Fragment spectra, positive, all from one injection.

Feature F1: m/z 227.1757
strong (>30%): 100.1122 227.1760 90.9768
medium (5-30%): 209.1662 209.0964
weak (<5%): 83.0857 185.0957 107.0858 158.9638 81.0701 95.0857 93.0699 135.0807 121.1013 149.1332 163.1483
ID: [M+H]+ of C12H22N2O2; best candidate, uncertain: 1,8-diazacyclotetradecane-2,7-dione, O=C1CCCCC(=O)NCCCCCCN1. tR 9.0 min.
Peaks:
  83.0857 C6H11+
  100.1122 C6H14N+
  227.1760 precursor
Candidates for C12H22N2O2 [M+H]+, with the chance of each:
  1,8-diazacyclotetradecane-2,7-dione, O=C1CCCCC(=O)NCCCCCCN1: 63%
  other: 37%

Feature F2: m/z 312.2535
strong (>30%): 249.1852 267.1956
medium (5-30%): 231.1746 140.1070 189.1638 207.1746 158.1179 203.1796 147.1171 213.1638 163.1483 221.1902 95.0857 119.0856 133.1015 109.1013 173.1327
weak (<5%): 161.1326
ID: Ion C18H34NO3+, likely [M+NH4]+ of C18H30O3; structure open. tR 8.3 min.
Peaks:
  95.0857 C7H11+
  109.1013 C8H13+
  119.0856 C9H11+
  133.1015 C10H13+
  147.1171 C11H15+
  158.1179 C8H16NO2+
  161.1326 C12H17+
  163.1483 C12H19+
  203.1796 C15H23+
  207.1746 C14H23O+
  213.1638 C16H21+ (loss of C2H13NO3)
  221.1902 C15H25O+ (loss of C3H9NO2)
  231.1746 C16H23O+ (loss of C2H11NO2)
  249.1852 C16H25O2+ (loss of C2H9NO)
  267.1956 C16H27O3+ (loss of C2H7N)

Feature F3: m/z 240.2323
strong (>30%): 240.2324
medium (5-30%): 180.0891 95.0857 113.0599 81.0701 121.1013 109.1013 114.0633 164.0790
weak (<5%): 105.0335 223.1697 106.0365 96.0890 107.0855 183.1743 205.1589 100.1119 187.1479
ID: The ion is C15H30NO+. tR 8.6 min.

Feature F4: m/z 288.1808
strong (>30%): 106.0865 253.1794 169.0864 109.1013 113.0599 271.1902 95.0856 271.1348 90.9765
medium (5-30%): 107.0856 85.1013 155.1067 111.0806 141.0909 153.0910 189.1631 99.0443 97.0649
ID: Ion C14H26NO5+, likely [M+H]+ of C14H25NO5; structure open. tR 8.4 min.
Peaks:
  85.1013 C6H13+
  95.0856 C7H11+
  97.0649 C6H9O+
  99.0443 C5H7O2+
  106.0865 C4H12NO2+
  107.0856 C8H11+
  109.1013 C8H13+
  111.0806 C7H11O+
  113.0599 C6H9O2+
  141.0909 C8H13O2+
  153.0910 C9H13O2+
  155.1067 C9H15O2+
  169.0864 C9H13O3+

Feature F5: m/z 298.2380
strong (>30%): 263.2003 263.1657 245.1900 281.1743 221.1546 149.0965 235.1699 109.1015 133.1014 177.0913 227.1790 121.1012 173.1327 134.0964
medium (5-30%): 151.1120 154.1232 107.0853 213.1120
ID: Best ion formula, uncertain: C17H32NO3+. tR 8.9 min.
Peaks:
  107.0853 C8H11+
  109.1015 C8H13+
  121.1012 C9H13+
  133.1014 C10H13+
  149.0965 C10H13O+
  151.1120 C10H15O+
  154.1232 C9H16NO+
  221.1546 C14H21O2+ (loss of C3H11NO)
  227.1790 C17H23+ (loss of H9NO3)
  235.1699 C15H23O2+ (loss of C2H9NO)
  245.1900 C17H25O+ (loss of 2 H2O + NH3)
  263.2003 C17H27O2+ (loss of H2O + NH3)

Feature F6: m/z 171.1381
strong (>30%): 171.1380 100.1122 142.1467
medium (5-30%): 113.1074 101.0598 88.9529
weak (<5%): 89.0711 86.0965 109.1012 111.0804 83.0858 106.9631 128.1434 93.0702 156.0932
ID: Ion C10H19O2+, likely [M+H]+ of C10H18O2; structure open. tR 8.8 min.

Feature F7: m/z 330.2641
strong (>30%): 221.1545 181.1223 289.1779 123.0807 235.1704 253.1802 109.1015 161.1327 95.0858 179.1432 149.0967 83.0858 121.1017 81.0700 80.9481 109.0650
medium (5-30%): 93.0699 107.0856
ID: The ion is C18H36NO4+. This scan alone may not settle the call. tR 8.5 min.
Peaks:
  81.0700 C6H9+
  83.0858 C6H11+
  93.0699 C7H9+
  95.0858 C7H11+
  107.0856 C8H11+
  109.0650 C7H9O+
  109.1015 C8H13+
  121.1017 C9H13+
  123.0807 C8H11O+
  149.0967 C10H13O+
  161.1327 C12H17+
  179.1432 C12H19O+
  181.1223 C11H17O2+
  235.1704 C15H23O2+ (loss of C3H13NO2)
  253.1802 C15H25O3+ (loss of C3H11NO)

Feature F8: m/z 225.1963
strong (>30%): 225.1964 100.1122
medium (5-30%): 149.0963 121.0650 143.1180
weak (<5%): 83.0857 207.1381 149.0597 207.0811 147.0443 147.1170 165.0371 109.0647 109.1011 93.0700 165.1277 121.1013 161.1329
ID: [M+H]+ of C13H24N2O; best candidate, uncertain: Dicyclohexylurea, O=C(NC1CCCCC1)NC1CCCCC1. tR 8.6 min.
Peaks:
  83.0857 C6H11+
  100.1122 C6H14N+
  109.0647 C7H9O+
  109.1011 C8H13+
  121.0650 C8H9O+
  143.1180 C7H15N2O+ (loss of C6H10)
  147.1170 C11H15+ (loss of C2H10N2O)
  225.1964 precursor
Candidates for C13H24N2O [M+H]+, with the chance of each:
  Dicyclohexylurea, O=C(NC1CCCCC1)NC1CCCCC1: 69%
  other: 31%

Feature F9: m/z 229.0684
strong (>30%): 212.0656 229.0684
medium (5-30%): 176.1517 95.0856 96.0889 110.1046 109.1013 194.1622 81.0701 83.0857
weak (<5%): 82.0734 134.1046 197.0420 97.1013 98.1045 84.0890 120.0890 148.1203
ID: Best ion formula, uncertain: C14H13OS+. tR 8.3 min.
Peaks:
  81.0701 C6H9+
  212.0656 C14H12S+•
  229.0684 precursor

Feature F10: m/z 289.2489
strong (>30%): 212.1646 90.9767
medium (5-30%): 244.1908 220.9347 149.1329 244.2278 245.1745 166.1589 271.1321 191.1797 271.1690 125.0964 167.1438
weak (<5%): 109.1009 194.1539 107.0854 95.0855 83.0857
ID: Best ion formula, uncertain: C15H33N2O3+. tR 8.4 min.
Peaks:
  95.0855 C7H11+
  107.0854 C8H11+
  109.1009 C8H13+
  125.0964 C8H13O+
  149.1329 C11H17+
  191.1797 C14H23+ (loss of CH10N2O3)
  194.1539 C12H20NO+ (loss of C3H13NO2)
  212.1646 C12H22NO2+ (loss of C3H11NO)
  244.1908 C13H26NO3+ (loss of C2H7N)
  244.2278 C14H30NO2+ (loss of CH3NO)

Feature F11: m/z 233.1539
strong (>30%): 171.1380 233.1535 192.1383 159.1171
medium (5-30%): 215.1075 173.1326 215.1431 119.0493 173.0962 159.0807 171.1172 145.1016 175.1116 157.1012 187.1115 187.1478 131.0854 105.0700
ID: The ion is C15H21O2+. tR 8.8 min.

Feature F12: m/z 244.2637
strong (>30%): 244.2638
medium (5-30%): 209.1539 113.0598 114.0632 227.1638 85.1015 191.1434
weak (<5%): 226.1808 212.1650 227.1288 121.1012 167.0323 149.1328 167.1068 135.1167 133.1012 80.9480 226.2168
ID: Best ion formula, uncertain: C15H34NO+. Another ion of the same compound would help confirm this. tR 8.6 min.

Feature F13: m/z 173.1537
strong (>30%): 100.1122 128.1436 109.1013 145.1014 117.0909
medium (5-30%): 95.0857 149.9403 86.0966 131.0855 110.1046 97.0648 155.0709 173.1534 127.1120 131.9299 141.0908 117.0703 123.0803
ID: Losses from the precursor: C4H8 to 117.0909. Low-mass fragments fit 128.1436 C8H18N+, 127.1120 C8H15O+, 117.0909 C6H13O2+, 100.1122 C6H14N+. Formula: undetermined. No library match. tR 8.2 min.

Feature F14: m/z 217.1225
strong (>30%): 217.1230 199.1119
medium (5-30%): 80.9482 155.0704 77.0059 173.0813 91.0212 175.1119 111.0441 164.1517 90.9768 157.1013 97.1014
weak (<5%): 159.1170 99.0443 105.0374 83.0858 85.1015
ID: The ion is C14H17O2+. This scan alone may not settle the call. tR 8.6 min.

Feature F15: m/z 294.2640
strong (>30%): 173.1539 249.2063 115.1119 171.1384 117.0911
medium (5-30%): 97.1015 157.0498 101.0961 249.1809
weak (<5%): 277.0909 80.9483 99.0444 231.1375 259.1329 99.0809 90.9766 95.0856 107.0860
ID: Ion C15H36NO4+, likely [M+NH4]+ of C15H32O4; structure open. tR 8.2 min.
Peaks:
  97.1015 C7H13+
  99.0444 C5H7O2+
  101.0961 C6H13O+
  115.1119 C7H15O+
  117.0911 C6H13O2+
  249.2063 C13H29O4+ (loss of C2H7N)
Candidates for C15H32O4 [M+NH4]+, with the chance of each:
  1-[2-[2-(2-ethoxypropoxy)propoxy]propoxy]butane, CCCCOCC(C)OCC(C)OCC(C)OCC: 11%
  other: 89%

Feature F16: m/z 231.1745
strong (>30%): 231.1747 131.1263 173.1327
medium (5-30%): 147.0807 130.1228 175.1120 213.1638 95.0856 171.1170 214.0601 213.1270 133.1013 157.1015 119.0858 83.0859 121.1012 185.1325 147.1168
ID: The ion is C16H23O+. tR 8.3 min.
Peaks:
  83.0859 C6H11+
  95.0856 C7H11+
  119.0858 C9H11+
  121.1012 C9H13+
  133.1013 C10H13+ (loss of C6H10O)
  147.0807 C10H11O+ (loss of C6H12)
  147.1168 C11H15+ (loss of C5H8O)
  157.1015 C12H13+ (loss of C4H10O)
  171.1170 C13H15+ (loss of C3H8O)
  173.1327 C13H17+ (loss of C3H6O)
  175.1120 C12H15O+ (loss of C4H8)
  185.1325 C14H17+ (loss of C2H6O)
  213.1638 C16H21+ (loss of H2O)
  231.1747 precursor

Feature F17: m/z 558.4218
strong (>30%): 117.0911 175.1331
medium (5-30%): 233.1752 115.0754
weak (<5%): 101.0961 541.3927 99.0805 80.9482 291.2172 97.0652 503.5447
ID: [M+NH4]+ of C27H56O10; best candidate, uncertain: PPG (9), CC(O)COC(C)COC(C)COC(C)COC(C)COC(C)COC(C)COC(C)COC(C)CO. Likely class: Organooxygen compounds. tR 8.5 min.
Peaks:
  101.0961 C6H13O+
  115.0754 C6H11O2+
  117.0911 C6H13O2+
  175.1331 C9H19O3+
  233.1752 C12H25O4+
Candidates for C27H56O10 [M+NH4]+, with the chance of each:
  PPG (9), CC(O)COC(C)COC(C)COC(C)COC(C)COC(C)COC(C)COC(C)COC(C)CO: 67%
  other: 33%

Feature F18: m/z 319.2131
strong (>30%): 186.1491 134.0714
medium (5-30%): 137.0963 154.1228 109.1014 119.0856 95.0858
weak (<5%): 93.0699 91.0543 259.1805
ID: Best ion formula, uncertain: C17H27N4O2+. Another ion of the same compound would help confirm this. tR 8.2 min.
Peaks:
  95.0858 C7H11+
  109.1014 C8H13+
  119.0856 C9H11+
  134.0714 C7H8N3+
  137.0963 C9H13O+
  154.1228 C9H16NO+
  186.1491 C10H20NO2+

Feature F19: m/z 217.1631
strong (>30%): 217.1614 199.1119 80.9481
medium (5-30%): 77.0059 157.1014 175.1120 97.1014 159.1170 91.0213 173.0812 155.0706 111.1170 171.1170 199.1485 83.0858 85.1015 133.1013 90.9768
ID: Best ion formula, uncertain: C12H25OS+. The call may need more than this one scan. tR 8.9 min.

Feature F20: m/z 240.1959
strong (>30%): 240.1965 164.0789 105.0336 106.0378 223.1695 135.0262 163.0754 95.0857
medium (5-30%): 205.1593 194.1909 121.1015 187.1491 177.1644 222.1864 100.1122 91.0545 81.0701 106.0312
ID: The ion is C14H26NO2+. tR 8.2 min.
Peaks:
  81.0701 C6H9+
  91.0545 C7H7+
  95.0857 C7H11+
  100.1122 C6H14N+
  105.0336 C7H5O+
  121.1015 C9H13+
  177.1644 C13H21+ (loss of CH5NO2)
  187.1491 C14H19+ (loss of 2 H2O + NH3)
  194.1909 C13H24N+ (loss of CH2O2)
  205.1593 C14H21O+ (loss of H2O + NH3)
  222.1864 C14H24NO+ (loss of H2O)
  223.1695 C14H23O2+ (loss of NH3)
  240.1965 precursor

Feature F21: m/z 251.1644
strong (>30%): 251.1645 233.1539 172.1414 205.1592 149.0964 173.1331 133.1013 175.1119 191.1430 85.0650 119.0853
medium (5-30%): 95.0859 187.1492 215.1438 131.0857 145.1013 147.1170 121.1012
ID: Ion C15H23O3+, likely [M+H]+ of C15H22O3; structure open. tR 8.7 min.
Peaks:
  85.0650 C5H9O+
  95.0859 C7H11+
  119.0853 C9H11+
  121.1012 C9H13+
  131.0857 C10H11+
  133.1013 C10H13+
  145.1013 C11H13+
  147.1170 C11H15+
  149.0964 C10H13O+
  173.1331 C13H17+ (loss of C2H6O3)
  175.1119 C12H15O+ (loss of C3H8O2)
  187.1492 C14H19+ (loss of CH2O2 + H2O)
  191.1430 C13H19O+ (loss of C2H4O2)
  205.1592 C14H21O+ (loss of CH2O2)
  215.1438 C15H19O+ (loss of 2 H2O)
  233.1539 C15H21O2+ (loss of H2O)
  251.1645 precursor
Candidates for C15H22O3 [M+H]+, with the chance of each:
  2-cis,4-trans-xanthoxin, CC(C=CC12OC1(C)CC(O)CC2(C)C)=CC=O: 12%
  CC1CC(=O)C2C1CC1C(=O)CC2(C)OC1(C)C: 3%
  other: 85%

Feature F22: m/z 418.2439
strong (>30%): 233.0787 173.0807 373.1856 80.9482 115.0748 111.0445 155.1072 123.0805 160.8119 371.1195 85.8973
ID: The ion is C20H36NO8+. This scan alone may not settle the call. tR 8.9 min.
Peaks:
  111.0445 C6H7O2+
  115.0748 C6H11O2+
  123.0805 C8H11O+
  155.1072 C9H15O2+
  173.0807 C8H13O4+
  373.1856 C18H29O8+ (loss of C2H7N)

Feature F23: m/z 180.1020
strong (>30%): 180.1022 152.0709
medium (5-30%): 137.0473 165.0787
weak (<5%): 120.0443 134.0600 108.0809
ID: [M+H]+ of C10H13NO2; best candidate, uncertain: ethyl 4-(methylamino)benzoate, CCOC(=O)c1ccc(NC)cc1. Likely class: Benzene and substituted derivatives. tR 8.3 min.
Peaks:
  120.0443 C7H6NO+ (loss of C3H8O)
  137.0473 C7H7NO2+•
  152.0709 C8H10NO2+ (loss of C2H4)
  165.0787 C9H11NO2+•
  180.1022 precursor
Candidates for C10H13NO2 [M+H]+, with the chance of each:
  ethyl 4-(methylamino)benzoate, CCOC(=O)c1ccc(NC)cc1: 54%
  other: 46%

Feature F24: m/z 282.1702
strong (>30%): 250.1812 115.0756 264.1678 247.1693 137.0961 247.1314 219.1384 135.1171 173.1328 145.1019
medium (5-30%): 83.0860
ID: Best ion formula, uncertain: C15H24NO4+. tR 8.2 min.
Peaks:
  83.0860 C6H11+
  115.0756 C6H11O2+
  135.1171 C10H15+
  137.0961 C9H13O+
  145.1019 C11H13+
  173.1328 C13H17+
  219.1384 C14H19O2+ (loss of CH5NO2)
Candidates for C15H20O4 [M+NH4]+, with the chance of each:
  CC1=CC2OC(=O)C(C)C2CCC(C(=O)O)=CCC1: 20%
  other: 80%

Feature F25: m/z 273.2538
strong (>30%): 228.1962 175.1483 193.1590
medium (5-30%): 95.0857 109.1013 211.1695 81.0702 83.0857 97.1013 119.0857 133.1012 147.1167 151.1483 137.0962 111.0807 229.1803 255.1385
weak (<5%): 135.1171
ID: Losses from the precursor: C2H7N to 228.1962. Low-mass fragments fit 151.1483 C11H19+, 109.1013 C8H13+, 97.1013 C7H13+, 95.0857 C7H11+, 83.0857 C6H11+, 81.0702 C6H9+. Formula candidates: C15H33N2O2+ 0.13. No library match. tR 8.3 min.

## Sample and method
Source given for the study: environmental samples
Acquired on: Q Exactive
Setting: coral reef
Material: reef water dissolved organic matter
Dataset: Moorea2021 Diel PearlJam Recharge
